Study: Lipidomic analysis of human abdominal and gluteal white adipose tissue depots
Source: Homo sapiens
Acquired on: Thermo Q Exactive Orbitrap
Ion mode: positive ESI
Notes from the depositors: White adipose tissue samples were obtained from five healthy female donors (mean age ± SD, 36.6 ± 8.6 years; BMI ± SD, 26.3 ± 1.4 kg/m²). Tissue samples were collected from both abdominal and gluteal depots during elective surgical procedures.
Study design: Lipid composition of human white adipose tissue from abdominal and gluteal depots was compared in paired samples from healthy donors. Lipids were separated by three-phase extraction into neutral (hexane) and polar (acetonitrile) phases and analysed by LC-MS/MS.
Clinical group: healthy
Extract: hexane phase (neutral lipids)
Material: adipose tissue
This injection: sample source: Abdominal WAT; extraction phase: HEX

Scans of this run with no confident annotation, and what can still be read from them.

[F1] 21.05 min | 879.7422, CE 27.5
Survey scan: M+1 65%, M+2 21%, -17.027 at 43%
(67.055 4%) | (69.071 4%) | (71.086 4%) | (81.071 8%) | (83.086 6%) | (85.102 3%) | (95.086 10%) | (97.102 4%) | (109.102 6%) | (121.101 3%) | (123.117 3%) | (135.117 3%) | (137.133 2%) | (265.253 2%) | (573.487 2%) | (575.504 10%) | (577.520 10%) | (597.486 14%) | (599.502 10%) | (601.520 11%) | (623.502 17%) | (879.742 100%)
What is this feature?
Likely formula C55H100O6 ([M+Na]+, ion C55H100NaO6+). Likely class: Glycerolipids. A better scan would help confirm this. Estimated probability 0.90.
Peaks: 879.742 = precursor; 623.502 = C39H68NaO4+; 599.502 = C37H68NaO4+; 597.486 = C37H66NaO4+; 573.487 = C35H66NaO4+; 265.253 = C18H33O+; 137.133 = C10H17+; 109.102 = C8H13+; 97.102 = C7H13+; 95.086 = C7H11+; 85.102 = C6H13+; 83.086 = C6H11+; 81.071 = C6H9+; 71.086 = C5H11+; 69.071 = C5H9+; 67.055 = C5H7+

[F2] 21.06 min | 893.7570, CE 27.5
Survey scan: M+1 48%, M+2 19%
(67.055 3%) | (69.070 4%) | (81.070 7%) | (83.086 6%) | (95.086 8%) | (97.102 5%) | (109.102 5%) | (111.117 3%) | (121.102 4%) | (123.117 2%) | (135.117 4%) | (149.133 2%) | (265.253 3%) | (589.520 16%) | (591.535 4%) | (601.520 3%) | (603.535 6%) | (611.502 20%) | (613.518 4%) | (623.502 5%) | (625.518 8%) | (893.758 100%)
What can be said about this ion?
Likely formula C56H102O6 ([M+Na]+, ion C56H102NaO6+). Estimated probability 0.80.
Peaks: 893.758 = precursor; 625.518 = C39H70NaO4+; 623.502 = C39H68NaO4+; 613.518 = C38H70NaO4+; 611.502 = C38H68NaO4+; 265.253 = C18H33O+; 111.117 = C8H15+; 109.102 = C8H13+; 97.102 = C7H13+; 95.086 = C7H11+; 83.086 = C6H11+; 81.070 = C6H9+; 69.070 = C5H9+; 67.055 = C5H7+

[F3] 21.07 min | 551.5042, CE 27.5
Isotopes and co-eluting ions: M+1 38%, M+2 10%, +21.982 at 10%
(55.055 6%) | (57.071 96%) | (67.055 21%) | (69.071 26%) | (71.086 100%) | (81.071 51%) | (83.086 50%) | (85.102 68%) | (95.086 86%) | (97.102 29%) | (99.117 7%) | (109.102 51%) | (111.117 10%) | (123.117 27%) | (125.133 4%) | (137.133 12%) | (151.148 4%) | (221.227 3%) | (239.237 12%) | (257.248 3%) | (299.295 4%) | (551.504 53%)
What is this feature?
Tentative composition C35H67O4+.
Peaks: 551.504 = precursor; 239.237 = C16H31O+; 151.148 = C11H19+; 137.133 = C10H17+; 125.133 = C9H17+; 111.117 = C8H15+; 109.102 = C8H13+; 99.117 = C7H15+; 97.102 = C7H13+; 95.086 = C7H11+; 85.102 = C6H13+; 83.086 = C6H11+; 81.071 = C6H9+; 71.086 = C5H11+; 69.071 = C5H9+; 67.055 = C5H7+; 57.071 = C4H9+; 55.055 = C4H7+

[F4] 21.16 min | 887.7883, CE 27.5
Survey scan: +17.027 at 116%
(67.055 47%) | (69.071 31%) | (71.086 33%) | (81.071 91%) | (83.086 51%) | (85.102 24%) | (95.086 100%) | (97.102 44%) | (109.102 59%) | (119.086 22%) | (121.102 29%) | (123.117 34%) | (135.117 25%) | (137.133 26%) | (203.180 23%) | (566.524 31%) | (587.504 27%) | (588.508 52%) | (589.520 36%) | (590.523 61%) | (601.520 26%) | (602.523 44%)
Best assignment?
Tentative composition C56H104NO6+.

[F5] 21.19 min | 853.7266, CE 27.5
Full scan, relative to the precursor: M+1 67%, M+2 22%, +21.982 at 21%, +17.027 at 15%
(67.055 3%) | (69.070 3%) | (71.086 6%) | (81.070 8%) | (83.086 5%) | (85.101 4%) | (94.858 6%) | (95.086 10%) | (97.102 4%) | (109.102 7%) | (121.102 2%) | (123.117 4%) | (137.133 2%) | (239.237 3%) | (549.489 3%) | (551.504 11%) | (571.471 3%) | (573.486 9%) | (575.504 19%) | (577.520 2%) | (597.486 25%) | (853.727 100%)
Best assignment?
Tentative composition C53H98NaO6+.
Peaks: 853.727 = precursor; 597.486 = C37H66NaO4+; 573.486 = C35H66NaO4+; 571.471 = C35H64NaO4+; 239.237 = C16H31O+; 137.133 = C10H17+; 109.102 = C8H13+; 97.102 = C7H13+; 95.086 = C7H11+; 85.101 = C6H13+; 83.086 = C6H11+; 81.070 = C6H9+; 71.086 = C5H11+; 69.070 = C5H9+; 67.055 = C5H7+

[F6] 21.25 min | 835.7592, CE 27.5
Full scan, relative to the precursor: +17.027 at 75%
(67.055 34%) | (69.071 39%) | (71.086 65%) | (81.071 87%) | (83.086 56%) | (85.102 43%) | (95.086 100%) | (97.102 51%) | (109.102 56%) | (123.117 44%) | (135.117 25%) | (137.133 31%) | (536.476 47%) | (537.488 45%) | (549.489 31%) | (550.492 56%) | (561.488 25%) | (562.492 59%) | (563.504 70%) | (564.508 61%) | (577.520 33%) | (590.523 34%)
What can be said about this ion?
Tentative composition C52H100NO6+.

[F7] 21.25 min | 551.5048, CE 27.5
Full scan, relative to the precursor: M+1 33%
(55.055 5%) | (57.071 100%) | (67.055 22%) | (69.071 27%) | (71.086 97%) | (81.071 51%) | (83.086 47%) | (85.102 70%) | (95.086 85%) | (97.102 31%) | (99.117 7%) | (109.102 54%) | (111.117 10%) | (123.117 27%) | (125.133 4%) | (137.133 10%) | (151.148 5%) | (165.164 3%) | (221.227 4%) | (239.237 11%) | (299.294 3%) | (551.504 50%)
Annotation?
Tentative composition C35H67O4+.
Peaks: 551.504 = precursor; 239.237 = C16H31O+; 151.148 = C11H19+; 137.133 = C10H17+; 111.117 = C8H15+; 109.102 = C8H13+; 99.117 = C7H15+; 97.102 = C7H13+; 95.086 = C7H11+; 85.102 = C6H13+; 83.086 = C6H11+; 81.071 = C6H9+; 71.086 = C5H11+; 69.071 = C5H9+; 67.055 = C5H7+; 57.071 = C4H9+; 55.055 = C4H7+

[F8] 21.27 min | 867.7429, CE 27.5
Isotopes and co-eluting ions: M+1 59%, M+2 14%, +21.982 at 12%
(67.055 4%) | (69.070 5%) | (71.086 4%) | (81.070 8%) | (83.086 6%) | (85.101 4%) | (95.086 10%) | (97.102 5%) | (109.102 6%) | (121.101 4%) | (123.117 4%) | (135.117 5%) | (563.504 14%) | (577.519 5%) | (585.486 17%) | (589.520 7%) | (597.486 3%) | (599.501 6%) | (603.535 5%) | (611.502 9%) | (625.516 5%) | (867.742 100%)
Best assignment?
Tentative composition C54H100NaO6+. Likely class: Glycerolipids. Estimated probability 0.81.
Peaks: 867.742 = precursor; 611.502 = C38H68NaO4+; 603.535 = C37H72NaO4+; 577.519 = C35H70NaO4+; 109.102 = C8H13+; 97.102 = C7H13+; 95.086 = C7H11+; 85.101 = C6H13+; 83.086 = C6H11+; 81.070 = C6H9+; 71.086 = C5H11+; 69.070 = C5H9+; 67.055 = C5H7+

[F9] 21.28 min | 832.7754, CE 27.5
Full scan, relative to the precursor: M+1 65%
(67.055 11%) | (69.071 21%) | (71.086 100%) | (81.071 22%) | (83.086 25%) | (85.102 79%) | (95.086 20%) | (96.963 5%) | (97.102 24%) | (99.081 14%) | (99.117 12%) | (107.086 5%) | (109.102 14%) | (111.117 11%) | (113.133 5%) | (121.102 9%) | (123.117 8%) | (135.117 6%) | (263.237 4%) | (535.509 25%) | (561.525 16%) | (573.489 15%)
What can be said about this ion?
Likely formula C53H98O5 ([M+NH4]+, ion C53H102NO5+). Estimated probability 0.90.
Peaks: 535.509 = C35H67O3+; 113.133 = C8H17+; 111.117 = C8H15+; 109.102 = C8H13+; 107.086 = C8H11+; 99.117 = C7H15+; 99.081 = C6H11O+; 97.102 = C7H13+; 95.086 = C7H11+; 85.102 = C6H13+; 83.086 = C6H11+; 81.071 = C6H9+; 71.086 = C5H11+; 69.071 = C5H9+; 67.055 = C5H7+

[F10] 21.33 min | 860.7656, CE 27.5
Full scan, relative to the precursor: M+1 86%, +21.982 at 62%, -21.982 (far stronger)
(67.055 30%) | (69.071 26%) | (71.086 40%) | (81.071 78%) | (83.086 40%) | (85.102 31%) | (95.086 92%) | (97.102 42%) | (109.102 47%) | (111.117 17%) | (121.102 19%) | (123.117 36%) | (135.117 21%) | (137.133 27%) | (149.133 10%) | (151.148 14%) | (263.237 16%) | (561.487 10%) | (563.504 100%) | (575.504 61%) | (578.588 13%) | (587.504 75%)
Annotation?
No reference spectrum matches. Formula: undetermined. Low-mass fragments fit 151.148 C11H19+, 137.133 C10H17+, 111.117 C8H15+, 109.102 C8H13+, 97.102 C7H13+, 95.086 C7H11+, 85.102 C6H13+, 83.086 C6H11+, 81.071 C6H9+, 71.086 C5H11+, 69.071 C5H9+, 67.055 C5H7+.

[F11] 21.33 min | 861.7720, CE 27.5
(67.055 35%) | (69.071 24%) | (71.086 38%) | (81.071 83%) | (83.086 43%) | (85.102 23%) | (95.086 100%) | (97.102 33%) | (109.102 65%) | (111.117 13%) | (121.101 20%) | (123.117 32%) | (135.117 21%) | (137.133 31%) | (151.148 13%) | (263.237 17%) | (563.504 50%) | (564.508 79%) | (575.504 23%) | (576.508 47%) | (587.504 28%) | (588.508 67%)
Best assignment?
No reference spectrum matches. Formula: undetermined. Low-mass fragments fit 151.148 C11H19+, 137.133 C10H17+, 111.117 C8H15+, 109.102 C8H13+, 97.102 C7H13+, 95.086 C7H11+, 85.102 C6H13+, 83.086 C6H11+, 81.071 C6H9+, 71.086 C5H11+, 69.071 C5H9+, 67.055 C5H7+.

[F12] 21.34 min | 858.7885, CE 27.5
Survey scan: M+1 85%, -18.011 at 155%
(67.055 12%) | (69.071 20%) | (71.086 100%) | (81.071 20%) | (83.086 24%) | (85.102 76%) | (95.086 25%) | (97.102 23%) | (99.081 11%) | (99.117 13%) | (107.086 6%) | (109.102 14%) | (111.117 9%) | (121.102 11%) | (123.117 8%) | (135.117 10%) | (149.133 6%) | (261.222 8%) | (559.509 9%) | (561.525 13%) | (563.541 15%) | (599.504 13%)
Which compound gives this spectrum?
Tentative composition C55H104NO5+. Estimated probability 0.69.
Peaks: 563.541 = C37H71O3+; 561.525 = C37H69O3+; 559.509 = C37H67O3+; 261.222 = C18H29O+; 111.117 = C8H15+; 109.102 = C8H13+; 107.086 = C8H11+; 99.117 = C7H15+; 99.081 = C6H11O+; 97.102 = C7H13+; 95.086 = C7H11+; 85.102 = C6H13+; 83.086 = C6H11+; 81.071 = C6H9+; 71.086 = C5H11+; 69.071 = C5H9+; 67.055 = C5H7+

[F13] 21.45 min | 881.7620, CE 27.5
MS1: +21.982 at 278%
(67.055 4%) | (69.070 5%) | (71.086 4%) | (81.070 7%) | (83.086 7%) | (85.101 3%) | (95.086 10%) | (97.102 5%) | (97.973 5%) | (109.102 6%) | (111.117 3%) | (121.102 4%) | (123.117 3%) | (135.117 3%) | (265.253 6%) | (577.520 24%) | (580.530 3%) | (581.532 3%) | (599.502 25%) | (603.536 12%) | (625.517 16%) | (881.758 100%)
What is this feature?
Likely formula C55H102O6 ([M+Na]+, ion C55H102NaO6+). Likely class: Glycerolipids. Estimated probability 0.90.
Peaks: 881.758 = precursor; 625.517 = C39H70NaO4+; 599.502 = C37H68NaO4+; 581.532 = C40H69O2+; 265.253 = C18H33O+; 111.117 = C8H15+; 109.102 = C8H13+; 97.102 = C7H13+; 95.086 = C7H11+; 85.101 = C6H13+; 83.086 = C6H11+; 81.070 = C6H9+; 71.086 = C5H11+; 69.070 = C5H9+; 67.055 = C5H7+

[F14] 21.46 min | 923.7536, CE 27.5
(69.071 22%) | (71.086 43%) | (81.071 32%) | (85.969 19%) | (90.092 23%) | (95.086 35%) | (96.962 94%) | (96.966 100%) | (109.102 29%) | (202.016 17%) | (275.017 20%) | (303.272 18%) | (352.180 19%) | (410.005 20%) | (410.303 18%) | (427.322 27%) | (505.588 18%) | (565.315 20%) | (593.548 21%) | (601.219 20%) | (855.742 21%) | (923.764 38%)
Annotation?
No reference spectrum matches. Formula: undetermined. Low-mass fragments fit 109.102 C8H13+, 95.086 C7H11+, 90.092 C4H12NO+, 81.071 C6H9+, 71.086 C5H11+, 69.071 C5H9+.

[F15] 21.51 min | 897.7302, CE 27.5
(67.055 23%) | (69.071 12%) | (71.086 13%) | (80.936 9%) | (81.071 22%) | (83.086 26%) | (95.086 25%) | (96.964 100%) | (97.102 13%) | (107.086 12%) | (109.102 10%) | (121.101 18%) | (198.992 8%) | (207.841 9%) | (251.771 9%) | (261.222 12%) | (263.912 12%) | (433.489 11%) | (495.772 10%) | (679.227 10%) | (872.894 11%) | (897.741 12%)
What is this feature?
The ion is C55H102KO6+. Another ion of the same compound would help confirm this. Estimated probability 0.96.
Peaks: 897.741 = precursor; 261.222 = C18H29O+; 109.102 = C8H13+; 107.086 = C8H11+; 97.102 = C7H13+; 95.086 = C7H11+; 83.086 = C6H11+; 81.071 = C6H9+; 71.086 = C5H11+; 69.071 = C5H9+; 67.055 = C5H7+
